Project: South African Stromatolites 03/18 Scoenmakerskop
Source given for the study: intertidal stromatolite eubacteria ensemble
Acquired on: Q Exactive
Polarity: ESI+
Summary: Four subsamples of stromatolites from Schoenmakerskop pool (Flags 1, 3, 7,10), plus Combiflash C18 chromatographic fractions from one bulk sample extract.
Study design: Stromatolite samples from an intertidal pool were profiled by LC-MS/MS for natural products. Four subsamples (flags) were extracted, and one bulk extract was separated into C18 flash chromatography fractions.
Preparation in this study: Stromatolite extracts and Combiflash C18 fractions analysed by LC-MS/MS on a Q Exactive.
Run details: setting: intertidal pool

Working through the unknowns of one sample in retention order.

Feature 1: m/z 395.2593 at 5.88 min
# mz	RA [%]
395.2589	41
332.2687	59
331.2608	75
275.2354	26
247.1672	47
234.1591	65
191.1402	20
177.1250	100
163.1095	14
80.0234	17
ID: Best ion formula, uncertain: C26H35O3+. This scan alone may not settle the call. Much of the strong signal is not assigned to this ion.

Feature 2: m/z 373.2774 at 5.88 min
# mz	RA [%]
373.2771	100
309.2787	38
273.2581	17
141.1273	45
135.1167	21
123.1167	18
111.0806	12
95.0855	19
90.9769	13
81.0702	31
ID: Tentative formulas, best first: C21H41O3S+ (92% of fragment height). Fragments with one fitting formula: 141.1273 C9H17O+, 135.1167 C10H15+, 123.1167 C9H15+, 111.0806 C7H11O+, 95.0855 C7H11+, 81.0702 C6H9+.

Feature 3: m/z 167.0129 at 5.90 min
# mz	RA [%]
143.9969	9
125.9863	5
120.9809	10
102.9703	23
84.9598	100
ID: Reads as inorganic or metal-containing ion. Estimated probability 0.80.

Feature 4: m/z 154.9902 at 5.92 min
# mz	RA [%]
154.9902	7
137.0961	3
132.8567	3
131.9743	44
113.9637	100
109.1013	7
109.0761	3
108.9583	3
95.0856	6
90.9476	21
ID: Probably not a sample metabolite as such: iron adduct ion, FeC4H7N2O+. Estimated probability 0.92.

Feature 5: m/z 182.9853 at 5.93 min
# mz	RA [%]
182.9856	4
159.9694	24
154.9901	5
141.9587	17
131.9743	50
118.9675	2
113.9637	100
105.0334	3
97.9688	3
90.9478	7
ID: Reads as inorganic or metal-containing ion. Estimated probability 0.80.

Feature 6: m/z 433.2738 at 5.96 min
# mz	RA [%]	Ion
203.1432	40	C14H19O+
173.0962	17	C12H13O+
161.0962	17	C11H13O+
157.1012	26	C12H13+
143.0853	14	C11H11+
133.0648	100	C9H9O+
131.0853	17	C10H11+
109.0649	41	C7H9O+
105.0700	15	C8H9+
95.0855	22	C7H11+
ID: C29H37O3+; most likely C29H36O3 as [M+H]+. No structure assigned. Estimated probability 0.77.

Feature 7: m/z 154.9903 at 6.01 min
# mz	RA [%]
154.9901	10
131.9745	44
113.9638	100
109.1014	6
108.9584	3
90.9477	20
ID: Reads as inorganic or metal-containing ion. Estimated probability 0.80.

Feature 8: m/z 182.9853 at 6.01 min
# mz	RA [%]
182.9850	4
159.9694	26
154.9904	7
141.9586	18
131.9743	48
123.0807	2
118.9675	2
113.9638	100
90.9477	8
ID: Reads as inorganic or metal-containing ion. Estimated probability 0.80.

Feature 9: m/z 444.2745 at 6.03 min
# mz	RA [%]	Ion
444.2755	7	precursor
237.1104	6
197.0810	100	C10H13O4+
151.0752	7	C9H11O2+
126.0915	10	C7H12NO+
119.0860	7	C9H11+
107.0855	6	C8H11+
105.0701	6	C8H9+
93.0698	6	C7H9+
81.0702	20	C6H9+
ID: Best ion formula, uncertain: C26H38NO5+. This scan alone may not settle the call. Estimated probability 0.69.

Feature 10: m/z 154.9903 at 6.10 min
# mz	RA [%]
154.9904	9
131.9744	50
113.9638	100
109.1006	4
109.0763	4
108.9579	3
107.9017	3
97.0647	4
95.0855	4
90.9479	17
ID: Probably not a sample metabolite as such: iron adduct ion, FeC4H7N2O+. Estimated probability 0.92.

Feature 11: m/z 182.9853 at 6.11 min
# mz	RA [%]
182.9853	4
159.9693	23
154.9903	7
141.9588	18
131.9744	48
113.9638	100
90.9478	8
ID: Reads as inorganic or metal-containing ion. Estimated probability 0.80.

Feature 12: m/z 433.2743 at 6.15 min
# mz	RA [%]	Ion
203.1433	39	C14H19O+
187.1118	22	C13H15O+
159.0807	21	C11H11O+
139.1118	23	C9H15O+
135.0804	32	C9H11O+
133.0648	100	C9H9O+
121.0649	18	C8H9O+
119.0856	20	C9H11+
109.0649	30	C7H9O+
95.0856	19	C7H11+
ID: C29H37O3+; most likely C29H36O3 as [M+H]+. No structure assigned. Estimated probability 0.78.

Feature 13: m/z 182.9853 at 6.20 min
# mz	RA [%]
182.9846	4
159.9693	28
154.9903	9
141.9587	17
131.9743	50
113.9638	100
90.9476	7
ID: Reads as inorganic or metal-containing ion. Estimated probability 0.80.

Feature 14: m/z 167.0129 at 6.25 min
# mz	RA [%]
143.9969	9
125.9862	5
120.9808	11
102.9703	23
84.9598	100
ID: Reads as inorganic or metal-containing ion. Estimated probability 0.80.

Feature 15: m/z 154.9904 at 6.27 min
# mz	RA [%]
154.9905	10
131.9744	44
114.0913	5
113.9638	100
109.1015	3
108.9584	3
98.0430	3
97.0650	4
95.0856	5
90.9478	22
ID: Probably not a sample metabolite as such: iron adduct ion, FeC4H7N2O+. Estimated probability 0.92.

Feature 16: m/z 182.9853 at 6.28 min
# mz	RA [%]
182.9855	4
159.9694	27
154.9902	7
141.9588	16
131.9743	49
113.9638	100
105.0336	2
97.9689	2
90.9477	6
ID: Reads as inorganic or metal-containing ion. Estimated probability 0.80.

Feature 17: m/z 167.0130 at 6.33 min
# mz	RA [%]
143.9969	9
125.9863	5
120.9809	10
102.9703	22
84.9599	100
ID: Reads as inorganic or metal-containing ion. Estimated probability 0.80.

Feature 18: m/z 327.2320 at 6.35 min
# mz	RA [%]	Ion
327.2309	52	precursor
286.3108	100
205.1591	25	C14H21O+
163.1119	46	C11H15O+
145.1012	53	C11H13+
135.0802	23	C9H11O+
105.0699	26	C8H9+
95.0857	26	C7H11+
95.0493	26	C6H7O+
93.0699	27	C7H9+
ID: C22H31O2+; most likely C22H30O2 as [M+H]+. No structure assigned. Estimated probability 0.73.

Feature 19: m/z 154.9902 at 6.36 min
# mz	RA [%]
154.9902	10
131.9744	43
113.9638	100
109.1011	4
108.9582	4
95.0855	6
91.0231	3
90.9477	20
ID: Probably not a sample metabolite as such: iron adduct ion, FeC4H7N2O+. Estimated probability 0.92.

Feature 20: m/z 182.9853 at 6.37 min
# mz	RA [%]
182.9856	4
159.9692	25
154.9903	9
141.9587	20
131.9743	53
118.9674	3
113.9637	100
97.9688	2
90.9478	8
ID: Reads as inorganic or metal-containing ion. Estimated probability 0.80.

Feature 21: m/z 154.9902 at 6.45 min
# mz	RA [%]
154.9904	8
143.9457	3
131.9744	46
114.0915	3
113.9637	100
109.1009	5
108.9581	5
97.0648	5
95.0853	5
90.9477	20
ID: Probably not a sample metabolite as such: iron adduct ion, FeC4H7N2O+. Estimated probability 0.92.

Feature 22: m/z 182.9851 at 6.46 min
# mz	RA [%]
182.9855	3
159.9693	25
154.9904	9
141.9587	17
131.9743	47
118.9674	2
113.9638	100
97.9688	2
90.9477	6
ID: Reads as inorganic or metal-containing ion. Estimated probability 0.80.

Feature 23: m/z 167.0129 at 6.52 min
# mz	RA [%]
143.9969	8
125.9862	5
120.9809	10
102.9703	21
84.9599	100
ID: Reads as inorganic or metal-containing ion. Estimated probability 0.80.

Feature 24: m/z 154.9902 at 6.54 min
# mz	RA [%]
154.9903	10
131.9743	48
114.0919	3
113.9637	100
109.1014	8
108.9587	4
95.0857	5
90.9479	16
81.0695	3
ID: Probably not a sample metabolite as such: iron adduct ion, FeC4H7N2O+. Estimated probability 0.92.

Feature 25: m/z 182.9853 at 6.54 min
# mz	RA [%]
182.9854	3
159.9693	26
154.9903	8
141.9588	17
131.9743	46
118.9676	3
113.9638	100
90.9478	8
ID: Reads as inorganic or metal-containing ion. Estimated probability 0.80.

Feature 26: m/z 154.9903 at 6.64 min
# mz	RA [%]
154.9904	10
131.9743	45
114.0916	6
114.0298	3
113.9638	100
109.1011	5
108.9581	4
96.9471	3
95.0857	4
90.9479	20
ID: Probably not a sample metabolite as such: iron adduct ion, FeC4H7N2O+. Estimated probability 0.92.

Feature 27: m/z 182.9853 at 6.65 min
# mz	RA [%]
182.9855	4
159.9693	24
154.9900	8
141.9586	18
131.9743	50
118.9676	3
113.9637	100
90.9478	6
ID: Reads as inorganic or metal-containing ion. Estimated probability 0.80.

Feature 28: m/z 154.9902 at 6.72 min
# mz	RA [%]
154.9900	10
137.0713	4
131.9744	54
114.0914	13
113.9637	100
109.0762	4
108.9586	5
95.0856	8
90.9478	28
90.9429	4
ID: Reads as inorganic or metal-containing ion. Estimated probability 0.80.

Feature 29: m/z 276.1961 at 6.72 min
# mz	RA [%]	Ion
138.0549	46	C7H8NO2+
120.0443	100	C7H6NO+
83.0856	11	C6H11+
ID: Tentatively Menthyl anthranilate, CC1CCC(C(C)C)C(OC(=O)c2ccccc2N)C1 (C17H25NO2, [M+H]+). Estimated probability 0.69.
Possible structures for C17H25NO2 [M+H]+ (probability): Menthyl anthranilate, CC1CCC(C(C)C)C(OC(=O)c2ccccc2N)C1, p=0.69; Citronellyl anthranilate, CC(C)=CCCC(C)CCOC(=O)c1ccccc1N, p=0.15; other, p=0.16

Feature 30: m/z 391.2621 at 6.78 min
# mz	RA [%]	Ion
203.1432	44	C14H19O+
161.0963	22	C11H13O+
157.1013	26	C12H13+
149.0235	82
145.1012	21	C11H13+
133.0648	100	C9H9O+
119.0856	35	C9H11+
105.0699	21	C8H9+
95.0855	23	C7H11+
93.0700	31	C7H9+
ID: Best ion formula, uncertain: C27H35O2+. Estimated probability 0.61.
Possible structures for C27H34O2 [M+H]+ (probability): CC(C=CC=O)=CC=CC=C(C)C=CC=C(C)C=CC1=C(C)C(=O)CCC1(C)C (in silico), p=0.21; other, p=0.79

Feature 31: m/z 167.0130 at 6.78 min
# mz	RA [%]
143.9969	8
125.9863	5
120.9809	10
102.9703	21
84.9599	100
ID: Reads as inorganic or metal-containing ion. Estimated probability 0.80.

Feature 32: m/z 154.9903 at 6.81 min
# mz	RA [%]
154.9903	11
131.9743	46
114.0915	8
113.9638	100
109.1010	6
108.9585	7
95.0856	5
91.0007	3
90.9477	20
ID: Probably not a sample metabolite as such: iron adduct ion, FeC4H7N2O+. Estimated probability 0.92.

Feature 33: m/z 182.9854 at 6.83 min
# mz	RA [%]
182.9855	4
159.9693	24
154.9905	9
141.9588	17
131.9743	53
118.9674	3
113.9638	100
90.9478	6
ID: Reads as inorganic or metal-containing ion. Estimated probability 0.80.

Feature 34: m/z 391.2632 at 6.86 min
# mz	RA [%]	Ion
203.1432	46	C14H19O+
161.0961	23	C11H13O+
157.1013	30	C12H13+
149.0235	40
145.1012	24	C11H13+
133.0648	100	C9H9O+
119.0856	35	C9H11+
105.0699	23	C8H9+
95.0856	21	C7H11+
93.0699	28	C7H9+
ID: Best ion formula, uncertain: C27H35O2+. Estimated probability 0.61.
Possible structures for C27H34O2 [M+H]+ (probability): CC(C=CC=O)=CC=CC=C(C)C=CC=C(C)C=CC1=C(C)C(=O)CCC1(C)C (in silico), p=0.21; other, p=0.79
